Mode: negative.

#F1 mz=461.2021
59.0137	100	C2H3O2-
61.9884	25
61.9425	24
234.7313	24
455.1856	23
99.0444	20	C5H7O2-
181.1557	19
Best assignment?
Ion formula probably C21H33O11-. This scan alone may not settle the call. Confidence 0.83. The spectrum may be mixed. Eluted at 1791 s. CE 30.

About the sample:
Organism or sample type: Caenorhabditis elegans
Mass spectrometer: Thermo Orbitrap ID-X Tribrid
Study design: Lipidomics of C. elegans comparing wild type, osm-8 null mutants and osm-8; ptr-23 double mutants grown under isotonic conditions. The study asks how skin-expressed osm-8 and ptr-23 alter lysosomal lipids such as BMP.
Sample: genotype: wild type; material: whole worms (day 1 adults); time: day 1 adult; medium: NGM plates with OP50, 51 mM NaCl; method: negative mode lipidomics, C18
Title: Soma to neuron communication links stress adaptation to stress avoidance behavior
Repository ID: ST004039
